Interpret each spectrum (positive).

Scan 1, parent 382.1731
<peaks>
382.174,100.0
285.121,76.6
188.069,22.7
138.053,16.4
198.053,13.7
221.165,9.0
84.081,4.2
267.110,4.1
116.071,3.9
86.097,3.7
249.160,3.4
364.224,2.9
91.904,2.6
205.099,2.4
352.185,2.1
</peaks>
Likely Pro-Phe-Pro, O=C(NC(Cc1ccccc1)C(=O)N1CCCC1C(=O)O)C1CCCN1 or a close isomer (C19H25N3O4, [M+Na]+). Likely class: Polypeptides. RT 140 s.
Possible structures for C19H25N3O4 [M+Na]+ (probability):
Pro-Phe-Pro, O=C(NC(Cc1ccccc1)C(=O)N1CCCC1C(=O)O)C1CCCN1 0.70
Phe-Pro-Pro, NC(Cc1ccccc1)C(=O)N1CCCC1C(=O)N1CCCC1C(=O)O 0.06
other 0.24
Peak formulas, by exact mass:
84.081 C5H10N+
86.097 C5H12N+
116.071 C5H10NO2+
138.053 C5H9NNaO2+
188.069 C9H11NNaO2+
198.053 C10H9NNaO2+
221.165 C13H21N2O+
249.160 C14H21N2O2+
267.110 C14H16N2NaO2+
285.121 C14H18N2NaO3+ (C5H7NO lost)
382.174 precursor

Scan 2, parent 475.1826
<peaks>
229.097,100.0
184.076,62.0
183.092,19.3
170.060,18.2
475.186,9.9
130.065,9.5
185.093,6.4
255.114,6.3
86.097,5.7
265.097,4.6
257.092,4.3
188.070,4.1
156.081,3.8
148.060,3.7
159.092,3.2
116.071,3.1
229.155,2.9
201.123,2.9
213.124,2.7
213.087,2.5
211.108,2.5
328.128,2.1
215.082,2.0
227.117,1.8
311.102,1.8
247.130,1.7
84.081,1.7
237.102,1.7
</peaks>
Small ions: 130.065 C9H8N+, 86.097 C5H12N+. Candidate ion formulas, none certain: C22H27N4O8+ 0.14. RT 142 s.

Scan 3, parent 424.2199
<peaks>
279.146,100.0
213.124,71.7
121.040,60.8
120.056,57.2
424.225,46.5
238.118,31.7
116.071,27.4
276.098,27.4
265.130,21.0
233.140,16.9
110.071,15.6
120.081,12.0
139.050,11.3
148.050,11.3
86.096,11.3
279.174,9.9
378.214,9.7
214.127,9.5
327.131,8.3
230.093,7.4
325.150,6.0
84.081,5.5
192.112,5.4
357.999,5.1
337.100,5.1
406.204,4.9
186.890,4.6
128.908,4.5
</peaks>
Ion formula probably C19H30N5O6+. RT 143 s.
Peak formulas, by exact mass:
84.081 C5H10N+
86.096 C5H12N+
110.071 C5H8N3+
116.071 C5H10NO2+
120.056 C6H6N3+
120.081 C8H10N+
121.040 C6H5N2O+
139.050 C6H7N2O2+
148.050 C7H6N3O+
213.124 C10H17N2O3+
230.093 C12H12N3O2+
233.140 C12H17N4O+
238.118 C11H16N3O3+
265.130 C12H17N4O3+
276.098 C13H14N3O4+
279.146 C13H19N4O3+
325.150 C14H21N4O5+ (C5H9NO lost)
327.131 C13H19N4O6+ (C6H11N lost)
378.214 C18H28N5O4+ (CH2O2 lost)

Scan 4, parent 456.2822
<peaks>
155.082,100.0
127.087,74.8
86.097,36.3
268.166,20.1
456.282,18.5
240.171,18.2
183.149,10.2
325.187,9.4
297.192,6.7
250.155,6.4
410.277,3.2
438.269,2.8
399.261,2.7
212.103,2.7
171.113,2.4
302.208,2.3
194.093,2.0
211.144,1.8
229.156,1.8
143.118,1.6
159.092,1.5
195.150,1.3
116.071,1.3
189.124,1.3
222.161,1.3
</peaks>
Tentatively CCC(C)C(NC(=O)CNC(=O)C(CC(C)C)NC(=O)C1CCCN1C(=O)CN)C(=O)O or a related isomer (C21H37N5O6, [M+H]+). Likely class: Polypeptides. RT 147 s.
Possible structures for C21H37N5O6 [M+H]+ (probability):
CCC(C)C(NC(=O)CNC(=O)C(CC(C)C)NC(=O)C1CCCN1C(=O)CN)C(=O)O 0.24
CC(C)CC(NC(=O)CNC(=O)C(CC(C)C)NC(=O)C1CCCN1C(=O)CN)C(=O)O 0.16
other 0.60
Peak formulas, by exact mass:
86.097 C5H12N+
127.087 C6H11N2O+
155.082 C7H11N2O2+
183.149 C10H19N2O+
240.171 C12H22N3O2+
250.155 C13H20N3O2+
268.166 C13H22N3O3+
297.192 C14H25N4O3+
325.187 C15H25N4O4+
456.282 precursor

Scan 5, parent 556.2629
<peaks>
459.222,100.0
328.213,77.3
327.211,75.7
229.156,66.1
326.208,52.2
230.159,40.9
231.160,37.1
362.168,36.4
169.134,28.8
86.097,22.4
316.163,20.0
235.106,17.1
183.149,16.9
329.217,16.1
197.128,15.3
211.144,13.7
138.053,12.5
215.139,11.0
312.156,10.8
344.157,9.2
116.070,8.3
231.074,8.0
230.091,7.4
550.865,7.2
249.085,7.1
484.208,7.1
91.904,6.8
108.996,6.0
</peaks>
Small ions: 169.134 C9H17N2O+, 116.070 C5H10NO2+, 86.097 C5H12N+. RT 153 s.

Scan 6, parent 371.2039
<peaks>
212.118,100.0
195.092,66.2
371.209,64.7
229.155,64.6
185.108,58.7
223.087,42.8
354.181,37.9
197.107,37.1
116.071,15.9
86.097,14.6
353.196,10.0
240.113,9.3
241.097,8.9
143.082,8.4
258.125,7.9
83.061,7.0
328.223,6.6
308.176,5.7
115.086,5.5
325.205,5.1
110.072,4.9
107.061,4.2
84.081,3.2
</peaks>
Candidate ion formulas, none certain: C15H27N6O5+ 0.82. The first would be C15H26N6O5 as [M+H]+. Under C15H27N6O5+: main product ions: 258.125 C14H16N3O2+, 240.113 C14H14N3O+, 229.155 C11H21N2O3+, 212.118 C13H14N3+, 197.107 C13H13N2+, 195.092 C13H11N2+, 185.108 C12H13N2+, 143.082 C6H11N2O2+, 116.071 C5H10NO2+, 115.086 C5H11N2O+, 110.072 C5H8N3+, 107.061 C6H7N2+, 86.097 C5H12N+, 83.061 C4H7N2+. RT 156 s.

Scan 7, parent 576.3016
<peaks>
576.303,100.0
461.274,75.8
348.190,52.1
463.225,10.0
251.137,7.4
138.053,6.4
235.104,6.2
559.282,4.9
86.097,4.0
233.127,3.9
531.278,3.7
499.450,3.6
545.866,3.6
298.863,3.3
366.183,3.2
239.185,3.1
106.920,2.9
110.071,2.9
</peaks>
C26H43N5NaO8+; most likely C26H43N5O8 as [M+Na]+. No structure assigned. Likely class: Polypeptides. This ion alone may not settle the call. RT 156 s.
Peak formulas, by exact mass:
86.097 C5H12N+
138.053 C5H9NNaO2+
233.127 C11H18N2NaO2+
239.185 C10H24N4NaO+
251.137 C11H20N2NaO3+
461.274 C22H38N4NaO5+
531.278 C25H40N4NaO7+ (CH3NO lost)
576.303 precursor

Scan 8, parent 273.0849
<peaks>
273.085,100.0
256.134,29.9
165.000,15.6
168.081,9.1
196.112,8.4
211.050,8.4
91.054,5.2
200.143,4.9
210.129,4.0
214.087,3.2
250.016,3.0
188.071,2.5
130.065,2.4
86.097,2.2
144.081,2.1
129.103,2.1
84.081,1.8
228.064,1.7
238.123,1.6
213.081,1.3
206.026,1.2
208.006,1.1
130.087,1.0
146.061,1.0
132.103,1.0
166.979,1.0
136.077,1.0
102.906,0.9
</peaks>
Ion formula C12H14N2NaO4+; adduct and structure open. This ion alone may not settle the call. RT 158 s.

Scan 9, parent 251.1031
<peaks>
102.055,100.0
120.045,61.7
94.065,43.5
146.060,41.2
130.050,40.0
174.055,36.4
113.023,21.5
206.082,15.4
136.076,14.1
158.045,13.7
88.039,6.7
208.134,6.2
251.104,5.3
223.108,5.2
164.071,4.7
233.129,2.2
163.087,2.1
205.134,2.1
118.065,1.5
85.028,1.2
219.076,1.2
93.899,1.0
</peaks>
Tentatively methyl 4-(2-aminophenyl)-2-formamido-4-oxobutanoate, COC(=O)C(CC(=O)c1ccccc1N)NC=O or a related isomer (C12H14N2O4, [M+H]+). Likely class: Carboxylic acids and derivatives. RT 159 s.
Possible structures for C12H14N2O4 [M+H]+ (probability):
methyl 4-(2-aminophenyl)-2-formamido-4-oxobutanoate, COC(=O)C(CC(=O)c1ccccc1N)NC=O 0.34
other 0.66
Peak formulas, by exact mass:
88.039 C3H6NO2+
94.065 C6H8N+
102.055 C4H8NO2+
113.023 C5H5O3+
120.045 C7H6NO+
130.050 C5H8NO3+
136.076 C8H10NO+
146.060 C9H8NO+
158.045 C6H8NO4+ (C6H7N lost)
164.071 C9H10NO2+ (C3H5NO2 lost)
174.055 C10H8NO2+ (C2H7NO2 lost)
206.082 C11H12NO3+ (CH3NO lost)
223.108 C11H15N2O3+ (CO lost)
251.104 precursor

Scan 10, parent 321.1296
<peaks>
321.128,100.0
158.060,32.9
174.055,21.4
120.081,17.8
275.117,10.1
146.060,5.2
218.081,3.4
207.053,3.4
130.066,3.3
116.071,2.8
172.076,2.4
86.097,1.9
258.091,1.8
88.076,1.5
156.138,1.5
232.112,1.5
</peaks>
Ion formula probably C16H21N2O3S+. RT 164 s.
Peak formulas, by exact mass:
86.097 C5H12N+
88.076 C4H10NO+
116.071 C5H10NO2+
120.081 C8H10N+
130.066 C9H8N+
146.060 C9H8NO+
158.060 C10H8NO+
172.076 C11H10NO+
174.055 C10H8NO2+
218.081 C12H12NO3+
321.128 precursor

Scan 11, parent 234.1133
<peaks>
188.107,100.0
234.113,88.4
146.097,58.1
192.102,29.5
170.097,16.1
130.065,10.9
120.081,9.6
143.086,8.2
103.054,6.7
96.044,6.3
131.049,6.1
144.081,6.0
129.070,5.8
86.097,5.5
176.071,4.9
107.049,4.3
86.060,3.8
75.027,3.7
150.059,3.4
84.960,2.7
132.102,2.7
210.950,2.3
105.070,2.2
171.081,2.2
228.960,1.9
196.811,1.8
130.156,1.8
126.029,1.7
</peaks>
Tentatively 2-[[(E)-3-oxobut-1-enyl]amino]-3-phenylpropanoic acid, CC(=O)C=CNC(Cc1ccccc1)C(=O)O (C13H15NO3, [M+H]+). Likely class: Carboxylic acids and derivatives. RT 175 s.
Possible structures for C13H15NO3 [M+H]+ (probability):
2-[[(E)-3-oxobut-1-enyl]amino]-3-phenylpropanoic acid, CC(=O)C=CNC(Cc1ccccc1)C(=O)O 0.54
other 0.46
Peak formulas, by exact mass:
86.097 C5H12N+
96.044 C5H6NO+
103.054 C8H7+
107.049 C7H7O+
120.081 C8H10N+
129.070 C10H9+
130.065 C9H8N+
131.049 C9H7O+
143.086 C11H11+ (C2H5NO3 lost)
144.081 C10H10N+ (C3H6O3 lost)
146.097 C10H12N+ (C3H4O3 lost)
170.097 C12H12N+ (CH2O2 + H2O lost)
176.071 C10H10NO2+ (C3H6O lost)
188.107 C12H14NO+ (CH2O2 lost)
192.102 C11H14NO2+ (C2H2O lost)
234.113 precursor

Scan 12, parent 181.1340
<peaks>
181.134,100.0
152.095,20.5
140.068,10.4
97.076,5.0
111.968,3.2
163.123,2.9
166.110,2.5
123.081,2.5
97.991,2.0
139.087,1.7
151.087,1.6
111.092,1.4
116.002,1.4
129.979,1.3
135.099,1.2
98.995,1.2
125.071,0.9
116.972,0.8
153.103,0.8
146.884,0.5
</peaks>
C10H17N2O+; most likely C10H16N2O as [M+H]+. No structure assigned. RT 180 s.
Peak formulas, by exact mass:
97.076 C5H9N2+ (C5H8O lost)
111.092 C6H11N2+ (C4H6O lost)
123.081 C8H11O+ (C2H6N2 lost)
125.071 C6H9N2O+ (C4H8 lost)
139.087 C7H11N2O+ (C3H6 lost)
151.087 C8H11N2O+ (C2H6 lost)
152.095 C8H12N2O+•
163.123 C10H15N2+ (H2O lost)
166.110 C9H14N2O+•
181.134 precursor

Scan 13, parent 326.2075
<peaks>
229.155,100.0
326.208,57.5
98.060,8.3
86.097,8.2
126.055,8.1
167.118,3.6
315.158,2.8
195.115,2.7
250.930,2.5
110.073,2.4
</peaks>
Tentatively Pro-Pro-Ile, CCC(C)C(NC(=O)C1CCCN1C(=O)C1CCCN1)C(=O)O or a related isomer (C16H27N3O4, [M+H]+). Likely class: Polypeptides. RT 182 s.
Possible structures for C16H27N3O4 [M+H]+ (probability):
Pro-Pro-Ile, CCC(C)C(NC(=O)C1CCCN1C(=O)C1CCCN1)C(=O)O 0.17
other 0.83
Peak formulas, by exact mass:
86.097 C5H12N+
98.060 C5H8NO+
126.055 C6H8NO2+
229.155 C11H21N2O3+ (C5H7NO lost)
326.208 precursor

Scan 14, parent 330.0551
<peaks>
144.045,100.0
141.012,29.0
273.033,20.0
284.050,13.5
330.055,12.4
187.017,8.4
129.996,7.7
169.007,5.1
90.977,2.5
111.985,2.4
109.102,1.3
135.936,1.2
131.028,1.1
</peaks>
[M+H]+ of C15H11N3O4S, probably Indolokine A3, O=C(O)CNC(=O)c1csc(C(=O)c2c[nH]c3ccccc23)n1. Likely class: Carboxylic acids and derivatives. RT 215 s.
Possible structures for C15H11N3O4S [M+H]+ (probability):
Indolokine A3, O=C(O)CNC(=O)c1csc(C(=O)c2c[nH]c3ccccc23)n1 0.78
other 0.22
Peak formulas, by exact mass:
129.996 C4H4NO2S+
141.012 C5H5N2OS+
144.045 C9H6NO+ from *C(=O)c1c[nH]c2ccccc12
169.007 C6H5N2O2S+
273.033 C13H9N2O3S+ (C2H3NO lost)
284.050 C14H10N3O2S+ (CH2O2 lost)
330.055 precursor

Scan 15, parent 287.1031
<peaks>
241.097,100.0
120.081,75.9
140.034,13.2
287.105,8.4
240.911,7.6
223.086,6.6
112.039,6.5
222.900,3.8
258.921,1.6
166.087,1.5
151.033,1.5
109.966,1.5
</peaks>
Tentatively O=C(NC(Cc1ccccc1)C(=O)O)c1ncccc1O (C15H14N2O4, [M+H]+). Likely class: Carboxylic acids and derivatives. RT 242 s.
Possible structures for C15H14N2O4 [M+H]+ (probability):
O=C(NC(Cc1ccccc1)C(=O)O)c1ncccc1O 0.69
other 0.31
Peak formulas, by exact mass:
112.039 C5H6NO2+
120.081 C8H10N+
140.034 C6H6NO3+
241.097 C14H13N2O2+ (CH2O2 lost)
287.105 precursor

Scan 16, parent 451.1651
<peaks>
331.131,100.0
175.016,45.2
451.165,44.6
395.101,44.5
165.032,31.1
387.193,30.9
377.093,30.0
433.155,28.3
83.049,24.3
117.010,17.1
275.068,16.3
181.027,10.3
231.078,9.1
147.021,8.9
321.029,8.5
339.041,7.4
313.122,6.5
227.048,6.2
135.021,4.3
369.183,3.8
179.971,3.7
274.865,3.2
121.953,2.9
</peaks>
Ion formula probably C19H33O8P2+. RT 244 s.
Peak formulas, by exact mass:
83.049 C5H7O+
135.021 C4H8O3P+
147.021 C5H8O3P+
165.032 C5H10O4P+
175.016 C6H8O4P+
181.027 C5H10O5P+
227.048 C10H12O4P+
231.078 C10H16O4P+
313.122 C15H22O5P+
321.029 C11H15O7P2+
339.041 C11H17O8P2+
377.093 C15H23O7P2+ (C4H10O lost)
395.101 C15H25O8P2+ (C4H8 lost)
433.155 C19H31O7P2+ (H2O lost)
451.165 precursor

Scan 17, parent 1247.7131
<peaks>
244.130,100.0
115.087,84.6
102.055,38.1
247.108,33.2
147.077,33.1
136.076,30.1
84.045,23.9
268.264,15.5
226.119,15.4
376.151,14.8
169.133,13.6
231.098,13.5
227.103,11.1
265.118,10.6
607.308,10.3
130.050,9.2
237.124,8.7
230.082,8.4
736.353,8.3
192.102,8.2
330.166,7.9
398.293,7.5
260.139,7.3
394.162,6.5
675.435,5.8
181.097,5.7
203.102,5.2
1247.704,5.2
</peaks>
Small ions: 147.077 C5H11N2O3+, 136.076 C8H10NO+, 130.050 C5H8NO3+, 115.087 C5H11N2O+, 102.055 C4H8NO2+, 84.045 C4H6NO+. RT 287 s.

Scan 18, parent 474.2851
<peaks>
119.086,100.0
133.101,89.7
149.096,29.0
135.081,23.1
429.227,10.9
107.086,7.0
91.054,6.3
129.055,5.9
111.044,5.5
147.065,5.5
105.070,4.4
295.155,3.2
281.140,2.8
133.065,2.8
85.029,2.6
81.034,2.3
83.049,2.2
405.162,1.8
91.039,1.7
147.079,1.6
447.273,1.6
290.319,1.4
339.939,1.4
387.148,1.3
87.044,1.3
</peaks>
Ion formula probably C27H40NO6+. RT 302 s.
Peak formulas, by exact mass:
91.054 C7H7+
105.070 C8H9+
107.086 C8H11+
111.044 C6H7O2+
119.086 C9H11+
129.055 C6H9O3+
133.101 C10H13+
135.081 C9H11O+
147.065 C6H11O4+
149.096 C10H13O+
429.227 C25H33O6+ (C2H7N lost)

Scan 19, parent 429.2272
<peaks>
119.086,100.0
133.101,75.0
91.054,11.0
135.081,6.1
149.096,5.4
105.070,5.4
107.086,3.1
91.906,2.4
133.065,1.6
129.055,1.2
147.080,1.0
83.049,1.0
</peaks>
Ion formula C25H33O6+; adduct and structure open. A better scan would help confirm this. RT 303 s.
Peak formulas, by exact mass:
91.054 C7H7+
105.070 C8H9+
119.086 C9H11+
133.101 C10H13+
135.081 C9H11O+
149.096 C10H13O+

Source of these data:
Source: Bacillus subtilis
Instrument: Q Exactive
Study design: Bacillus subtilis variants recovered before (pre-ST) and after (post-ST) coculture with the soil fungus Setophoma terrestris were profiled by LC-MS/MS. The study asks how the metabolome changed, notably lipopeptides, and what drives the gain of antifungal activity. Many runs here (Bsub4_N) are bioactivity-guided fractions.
Dataset: Bacillus-Fungus interaction IV
Keywords: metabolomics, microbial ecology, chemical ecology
